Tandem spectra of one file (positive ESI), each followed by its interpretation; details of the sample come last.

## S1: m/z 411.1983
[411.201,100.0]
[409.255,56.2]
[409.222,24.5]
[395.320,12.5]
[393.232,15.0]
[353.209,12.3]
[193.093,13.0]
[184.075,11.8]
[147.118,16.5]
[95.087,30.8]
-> Tentative composition C19H32NaO8+. Another ion of the same compound would help confirm this. tR 406 s.

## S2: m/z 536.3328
[534.318,21.4]
[519.328,14.6]
[518.326,49.8] [C26H49NO7P+ (loss of H2O)]
[185.077,5.1]
[184.074,100.0] [C5H15NO4P+]
[125.000,10.1] [C2H6O4P+]
[104.108,18.8] [C5H14NO+]
[86.098,5.2] [C5H12N+]
-> Likely formula C26H50NO8P ([M+H]+, ion C26H51NO8P+). Likely class: Glycerophospholipids. Confidence 0.80. tR 407 s.

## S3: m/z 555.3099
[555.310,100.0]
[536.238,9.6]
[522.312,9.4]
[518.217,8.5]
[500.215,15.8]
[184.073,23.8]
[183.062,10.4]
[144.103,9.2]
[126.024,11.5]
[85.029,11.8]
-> Fragments with one fitting formula: 144.103 C7H14NO2+, 85.029 C4H5O2+. No confident formula. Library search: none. tR 408 s.

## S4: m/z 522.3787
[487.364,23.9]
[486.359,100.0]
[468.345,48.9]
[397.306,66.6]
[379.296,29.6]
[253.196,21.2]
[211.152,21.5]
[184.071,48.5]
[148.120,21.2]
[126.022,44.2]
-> Losses from the precursor: 2 H2O to 486.359. No confident formula. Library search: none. tR 409 s.

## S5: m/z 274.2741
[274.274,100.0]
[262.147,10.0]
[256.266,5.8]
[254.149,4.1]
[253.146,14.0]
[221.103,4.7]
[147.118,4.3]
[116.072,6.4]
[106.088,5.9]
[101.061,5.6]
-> Tentative composition C16H36NO2+. tR 410 s.

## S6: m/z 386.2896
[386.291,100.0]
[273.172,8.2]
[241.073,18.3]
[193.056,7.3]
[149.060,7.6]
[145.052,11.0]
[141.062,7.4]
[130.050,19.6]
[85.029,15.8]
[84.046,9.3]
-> Tentative composition C21H40NO5+. tR 413 s.

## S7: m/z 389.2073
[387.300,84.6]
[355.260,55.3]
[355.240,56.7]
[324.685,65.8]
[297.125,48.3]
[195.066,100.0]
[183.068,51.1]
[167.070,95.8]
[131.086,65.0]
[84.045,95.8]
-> Tentative composition C21H29N2O5+. tR 414 s.

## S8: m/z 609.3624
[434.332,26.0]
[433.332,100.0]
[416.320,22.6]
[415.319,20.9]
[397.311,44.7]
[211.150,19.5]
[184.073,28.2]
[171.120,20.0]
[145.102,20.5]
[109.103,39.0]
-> Tentative composition C33H53O10+. A better scan would help confirm this. tR 415 s.

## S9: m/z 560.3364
[558.320,32.3]
[558.279,38.1]
[543.333,28.2] [C28H50NO7P+•]
[542.325,77.9] [C28H49NO7P+ (loss of H2O)]
[429.242,24.6] [C22H38O6P+]
[250.114,13.0]
[187.150,14.5] [C14H19+]
[184.077,100.0] [C12H10NO+]
[130.050,17.8] [C5H8NO3+]
[104.108,28.2] [C5H14NO+]
-> Tentatively the lipid PC 20:3 (C28H50NO8P, [M+H]+). A better scan would help confirm this. Confidence 0.53. tR 415 s.

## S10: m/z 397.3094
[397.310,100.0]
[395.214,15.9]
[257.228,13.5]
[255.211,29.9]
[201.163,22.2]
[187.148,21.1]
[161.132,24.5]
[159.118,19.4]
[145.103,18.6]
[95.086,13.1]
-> Tentative composition C27H41O2+. tR 416 s.

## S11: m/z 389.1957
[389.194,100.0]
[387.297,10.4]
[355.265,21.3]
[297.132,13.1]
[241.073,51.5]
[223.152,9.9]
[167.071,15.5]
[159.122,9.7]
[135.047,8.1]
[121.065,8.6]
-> No confident formula. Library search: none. tR 416 s.

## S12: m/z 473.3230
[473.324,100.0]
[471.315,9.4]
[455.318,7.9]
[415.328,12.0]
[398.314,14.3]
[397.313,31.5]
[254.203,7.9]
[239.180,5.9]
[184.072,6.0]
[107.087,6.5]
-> Tentative composition C27H46NaO5+. A better scan would help confirm this. tR 417 s.

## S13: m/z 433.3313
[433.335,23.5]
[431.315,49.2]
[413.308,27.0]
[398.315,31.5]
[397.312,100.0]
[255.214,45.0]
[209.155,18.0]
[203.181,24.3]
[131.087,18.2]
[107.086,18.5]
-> Composition C27H45O4+; not identified further. tR 419 s.

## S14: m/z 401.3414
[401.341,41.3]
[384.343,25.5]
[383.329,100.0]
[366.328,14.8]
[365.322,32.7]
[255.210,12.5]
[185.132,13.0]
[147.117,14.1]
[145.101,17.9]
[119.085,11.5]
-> Composition C27H45O2+; not identified further. tR 420 s.

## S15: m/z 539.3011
[519.331,6.5]
[518.326,16.0]
[506.329,18.4]
[459.344,12.1]
[443.339,5.8]
[442.340,27.0]
[441.335,100.0] [C27H46NaO3+ (loss of H2O4S)]
[383.332,7.7] [C25H44NaO+]
[184.074,22.7] [C9H12O4+•]
[104.109,4.7]
-> Likely formula C27H48O7S ([M+Na]+, ion C27H48NaO7S+). Likely class: Steroids and steroid derivatives. Confidence 0.90. tR 420 s.

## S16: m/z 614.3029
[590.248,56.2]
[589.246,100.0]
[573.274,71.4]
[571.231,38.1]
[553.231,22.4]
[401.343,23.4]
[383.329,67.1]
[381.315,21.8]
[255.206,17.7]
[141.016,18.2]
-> No confident formula. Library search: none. tR 421 s.

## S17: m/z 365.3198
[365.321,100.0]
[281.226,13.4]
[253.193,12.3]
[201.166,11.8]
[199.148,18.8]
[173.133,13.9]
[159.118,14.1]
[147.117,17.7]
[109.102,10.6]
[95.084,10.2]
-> Composition C27H41+; not identified further. Another ion of the same compound would help confirm this. tR 423 s.

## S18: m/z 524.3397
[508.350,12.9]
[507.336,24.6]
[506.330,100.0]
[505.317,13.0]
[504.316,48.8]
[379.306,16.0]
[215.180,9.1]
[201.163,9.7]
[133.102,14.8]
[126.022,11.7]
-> Composition C29H50NO5S+; not identified further. tR 423 s.

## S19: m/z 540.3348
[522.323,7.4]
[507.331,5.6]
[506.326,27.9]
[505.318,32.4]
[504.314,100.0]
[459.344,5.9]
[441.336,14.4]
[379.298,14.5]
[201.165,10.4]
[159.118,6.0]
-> Tentative composition C29H50NO6S+. A better scan would help confirm this. tR 424 s.

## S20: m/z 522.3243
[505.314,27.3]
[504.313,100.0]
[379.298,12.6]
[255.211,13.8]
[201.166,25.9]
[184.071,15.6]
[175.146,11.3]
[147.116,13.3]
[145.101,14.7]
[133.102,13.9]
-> Tentative composition C29H48NO5S+. Another ion of the same compound would help confirm this. tR 426 s.

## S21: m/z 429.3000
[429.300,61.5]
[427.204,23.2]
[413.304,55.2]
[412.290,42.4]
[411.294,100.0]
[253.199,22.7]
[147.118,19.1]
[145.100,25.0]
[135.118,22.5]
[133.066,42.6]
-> Composition C27H41O4+; not identified further. tR 428 s.

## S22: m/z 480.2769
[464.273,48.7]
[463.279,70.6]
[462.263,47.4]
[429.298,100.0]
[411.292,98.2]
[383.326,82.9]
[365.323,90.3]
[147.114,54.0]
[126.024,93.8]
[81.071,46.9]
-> Fragments with one fitting formula: 147.114 C6H15N2O2+, 81.071 C6H9+. No confident formula. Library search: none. tR 428 s.

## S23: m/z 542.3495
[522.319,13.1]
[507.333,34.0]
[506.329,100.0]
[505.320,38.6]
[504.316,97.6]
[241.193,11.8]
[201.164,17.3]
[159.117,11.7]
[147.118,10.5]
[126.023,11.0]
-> Composition C29H52NO6S+; not identified further. A better scan would help confirm this. tR 431 s.

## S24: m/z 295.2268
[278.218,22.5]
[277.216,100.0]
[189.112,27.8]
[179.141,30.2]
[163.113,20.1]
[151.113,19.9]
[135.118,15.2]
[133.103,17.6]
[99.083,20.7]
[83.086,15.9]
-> Composition C18H31O3+; not identified further. A better scan would help confirm this. tR 431 s.

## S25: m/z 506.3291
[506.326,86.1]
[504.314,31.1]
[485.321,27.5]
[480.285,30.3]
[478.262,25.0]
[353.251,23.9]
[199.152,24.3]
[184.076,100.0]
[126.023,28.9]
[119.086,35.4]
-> Fragments with one fitting formula: 119.086 C9H11+. No confident formula. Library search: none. tR 431 s.

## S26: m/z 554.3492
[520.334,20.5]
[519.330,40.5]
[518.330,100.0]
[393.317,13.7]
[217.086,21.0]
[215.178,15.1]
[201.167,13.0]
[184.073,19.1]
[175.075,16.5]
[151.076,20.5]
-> Tentative composition C30H52NO6S+. A better scan would help confirm this. tR 433 s.

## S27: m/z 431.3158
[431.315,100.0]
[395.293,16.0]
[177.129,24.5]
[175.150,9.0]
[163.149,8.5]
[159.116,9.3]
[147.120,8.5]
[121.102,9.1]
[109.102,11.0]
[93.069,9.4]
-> Fragments with one fitting formula: 163.149 C12H19+, 121.102 C9H13+, 109.102 C8H13+. No confident formula. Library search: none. tR 434 s.

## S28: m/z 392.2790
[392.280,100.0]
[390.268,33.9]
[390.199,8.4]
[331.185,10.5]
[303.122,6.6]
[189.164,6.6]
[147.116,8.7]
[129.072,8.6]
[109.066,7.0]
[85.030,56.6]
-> Tentative composition C23H38NO4+. A better scan would help confirm this. tR 436 s.

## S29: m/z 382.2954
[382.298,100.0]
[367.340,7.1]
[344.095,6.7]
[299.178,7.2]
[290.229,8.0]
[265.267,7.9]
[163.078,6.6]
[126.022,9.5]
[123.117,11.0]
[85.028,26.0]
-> Tentative composition C22H40NO4+. tR 437 s.

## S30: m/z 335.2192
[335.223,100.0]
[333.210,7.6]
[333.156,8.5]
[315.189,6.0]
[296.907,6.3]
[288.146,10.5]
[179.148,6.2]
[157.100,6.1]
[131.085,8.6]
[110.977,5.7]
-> Tentative composition C18H32NaO4+. A better scan would help confirm this. tR 438 s.

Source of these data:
Sample origin: Mus musculus
Mass spectrometer: maXis 4G
Study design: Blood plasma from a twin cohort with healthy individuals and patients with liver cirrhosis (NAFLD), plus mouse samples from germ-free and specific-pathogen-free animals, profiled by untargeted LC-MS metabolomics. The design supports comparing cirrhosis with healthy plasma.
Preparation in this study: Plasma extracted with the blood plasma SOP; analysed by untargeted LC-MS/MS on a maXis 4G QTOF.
Group: germ-free mouse
Project: Nobel twin study blood plasma
Keywords: blood, serum, twins, NAFLD, Cirrhosis
Repository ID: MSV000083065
